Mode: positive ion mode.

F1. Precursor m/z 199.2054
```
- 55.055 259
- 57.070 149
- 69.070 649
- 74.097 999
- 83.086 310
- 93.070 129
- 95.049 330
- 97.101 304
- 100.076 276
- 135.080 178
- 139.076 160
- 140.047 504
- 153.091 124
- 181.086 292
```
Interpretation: Ion C13H27O+, likely [M+H]+ of C13H26O; structure open. Some main peaks are unassigned, so the spectrum may be mixed. RT = 12 s

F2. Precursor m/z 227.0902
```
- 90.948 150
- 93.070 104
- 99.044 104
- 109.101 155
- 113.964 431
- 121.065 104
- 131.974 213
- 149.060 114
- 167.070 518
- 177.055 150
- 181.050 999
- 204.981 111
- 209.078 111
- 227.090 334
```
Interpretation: Best ion formula, uncertain: C9H16NaO5+. Another ion of the same compound would help confirm this. Some main peaks are unassigned, so the spectrum may be mixed. RT = 33 s

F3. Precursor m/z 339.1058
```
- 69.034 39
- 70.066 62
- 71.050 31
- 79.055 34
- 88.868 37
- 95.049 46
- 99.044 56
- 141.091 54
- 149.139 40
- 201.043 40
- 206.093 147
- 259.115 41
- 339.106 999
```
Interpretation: Fragments with one fitting formula: 149.139 C5H17N4O+, 141.091 C8H13O2+, 99.044 C5H7O2+, 95.049 C6H7O+, 79.055 C6H7+, 71.050 C4H7O+, 70.066 C4H8N+, 69.034 C4H5O+. No confident formula. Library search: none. RT = 37 s

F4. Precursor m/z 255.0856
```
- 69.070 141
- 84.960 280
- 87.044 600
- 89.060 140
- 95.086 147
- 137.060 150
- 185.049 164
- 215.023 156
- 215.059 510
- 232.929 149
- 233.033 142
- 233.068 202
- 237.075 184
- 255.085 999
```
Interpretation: Neutral losses: H2O to 237.075. Fragments with one fitting formula: 95.086 C7H11+, 89.060 C4H9O2+, 87.044 C4H7O2+, 69.070 C5H9+. No confident formula. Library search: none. RT = 38 s

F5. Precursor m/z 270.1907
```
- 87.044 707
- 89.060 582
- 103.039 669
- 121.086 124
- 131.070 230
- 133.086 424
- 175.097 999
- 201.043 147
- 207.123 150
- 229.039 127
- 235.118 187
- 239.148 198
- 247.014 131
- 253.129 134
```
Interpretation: Neutral losses: CH5N to 239.148. No confident formula. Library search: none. RT = 47 s

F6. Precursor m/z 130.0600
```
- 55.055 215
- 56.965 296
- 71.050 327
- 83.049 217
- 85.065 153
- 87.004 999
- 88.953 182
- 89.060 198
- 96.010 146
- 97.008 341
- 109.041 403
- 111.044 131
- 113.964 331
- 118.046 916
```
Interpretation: No confident formula. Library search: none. RT = 49 s

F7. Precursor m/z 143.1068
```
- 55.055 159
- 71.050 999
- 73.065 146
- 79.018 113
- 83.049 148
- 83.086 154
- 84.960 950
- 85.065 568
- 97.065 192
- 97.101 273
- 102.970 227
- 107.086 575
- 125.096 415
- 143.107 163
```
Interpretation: Ion C8H15O2+, likely [M+H]+ of C8H14O2; structure open. Confidence 0.87. RT = 49 s.
Peak formulas, by exact mass: 55.055 C4H7+ (loss of C4H8O2); 71.050 C4H7O+ (loss of C4H8O); 73.065 C4H9O+ (loss of C4H6O); 83.049 C5H7O+ (loss of C3H8O); 83.086 C6H11+ (loss of C2H4O2); 85.065 C5H9O+ (loss of C3H6O); 97.065 C6H9O+ (loss of C2H6O); 97.101 C7H13+ (loss of CH2O2); 107.086 C8H11+ (loss of 2 H2O); 125.096 C8H13O+ (loss of H2O); 143.107 precursor

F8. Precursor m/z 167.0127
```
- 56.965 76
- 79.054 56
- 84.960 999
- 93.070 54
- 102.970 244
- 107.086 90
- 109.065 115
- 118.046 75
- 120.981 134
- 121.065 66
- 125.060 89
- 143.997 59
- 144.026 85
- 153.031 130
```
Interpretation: Reads as calcium adduct ion (CaC5H7N2O2+). This scan alone may not settle the call. Confidence 0.84. RT = 51 s

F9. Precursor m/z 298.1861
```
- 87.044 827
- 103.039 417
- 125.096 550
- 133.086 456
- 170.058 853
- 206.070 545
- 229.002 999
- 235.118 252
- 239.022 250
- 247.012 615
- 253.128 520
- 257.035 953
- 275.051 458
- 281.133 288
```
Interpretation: Best ion formula, uncertain: C12H28NO7+. This scan alone may not settle the call. RT = 53 s

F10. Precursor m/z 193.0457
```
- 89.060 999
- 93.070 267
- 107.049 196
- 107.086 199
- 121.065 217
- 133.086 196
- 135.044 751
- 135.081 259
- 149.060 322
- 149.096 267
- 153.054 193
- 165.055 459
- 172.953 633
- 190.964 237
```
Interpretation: Fragments with one fitting formula: 121.065 C8H9O+, 107.049 C7H7O+, 93.070 C7H9+, 89.060 C4H9O2+. No confident formula. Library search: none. RT = 63 s

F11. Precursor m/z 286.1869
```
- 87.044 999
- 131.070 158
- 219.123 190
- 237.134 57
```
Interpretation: Ion C11H28NO7+, likely [M+NH4]+ of C11H24O7; structure open. Confidence 0.71. RT = 69 s.
Candidates for C11H24O7 [M+NH4]+, with the chance of each: 0.15 COC(O)COCCOCCOCCOCCO; 0.85 not listed
Peak formulas, by exact mass: 87.044 C4H7O2+ (loss of C7H21NO5); 131.070 C6H11O3+ (loss of C5H17NO4); 219.123 C10H19O5+ (loss of CH9NO2); 237.134 C10H21O6+ (loss of CH7NO)

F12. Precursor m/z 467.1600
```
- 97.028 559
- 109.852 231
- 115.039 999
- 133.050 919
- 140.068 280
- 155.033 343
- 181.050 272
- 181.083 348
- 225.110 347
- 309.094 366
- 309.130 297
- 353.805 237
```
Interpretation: Fragments with one fitting formula: 133.050 C5H9O4+, 115.039 C5H7O3+, 97.028 C5H5O2+. No confident formula. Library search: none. RT = 70 s

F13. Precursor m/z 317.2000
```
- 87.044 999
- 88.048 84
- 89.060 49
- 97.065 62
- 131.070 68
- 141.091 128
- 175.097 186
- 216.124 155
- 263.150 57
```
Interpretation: Fragments with one fitting formula: 141.091 C8H13O2+, 97.065 C6H9O+, 87.044 C4H7O2+. No confident formula. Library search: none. RT = 73 s

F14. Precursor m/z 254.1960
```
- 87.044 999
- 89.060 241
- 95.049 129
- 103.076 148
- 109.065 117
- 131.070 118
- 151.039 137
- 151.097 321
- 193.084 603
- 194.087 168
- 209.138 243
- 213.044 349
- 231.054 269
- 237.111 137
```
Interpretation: Ion C11H28NO5+, likely [M+NH4]+ of C11H24O5; structure open. Confidence 0.77. RT = 82 s.
Peak formulas, by exact mass: 87.044 C4H7O2+ (loss of C7H21NO3); 89.060 C4H9O2+ (loss of C7H19NO3); 95.049 C6H7O+ (loss of C5H21NO4); 103.076 C5H11O2+ (loss of C6H17NO3); 109.065 C7H9O+ (loss of C4H19NO4); 131.070 C6H11O3+ (loss of C5H17NO2); 151.097 C6H15O4+ (loss of C5H13NO); 209.138 C9H21O5+ (loss of C2H7N)

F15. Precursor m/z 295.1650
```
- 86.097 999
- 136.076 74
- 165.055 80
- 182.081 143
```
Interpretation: [M+H]+ of C15H22N2O4; a weak lead is H-Leu-Tyr-OH, CC(C)CC(N)C(=O)NC(Cc1ccc(O)cc1)C(=O)O or something close to it. Confidence 0.65. RT = 87 s.
Candidates for C15H22N2O4 [M+H]+, with the chance of each: 0.65 H-Leu-Tyr-OH, CC(C)CC(N)C(=O)NC(Cc1ccc(O)cc1)C(=O)O; 0.11 Ile-Tyr, CCC(C)C(N)C(=O)NC(Cc1ccc(O)cc1)C(=O)O; 0.24 not listed
Peak formulas, by exact mass: 86.097 C5H12N+; 136.076 C8H10NO+ (loss of C7H13NO3); 165.055 C9H9O3+ (loss of C6H14N2O); 182.081 C9H12NO3+ (loss of C6H11NO)

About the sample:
Source: Homo sapiens
Instrument: Q Exactive
Preparation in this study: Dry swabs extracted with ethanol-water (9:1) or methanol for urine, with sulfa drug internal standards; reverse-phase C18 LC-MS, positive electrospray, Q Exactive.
Method: C18 positive ESI, Q Exactive
Extract: ethanol-water (9:1)
Clinical group: healthy
Material: oral cavity
Data set: Amerindians UrbanizationGradient
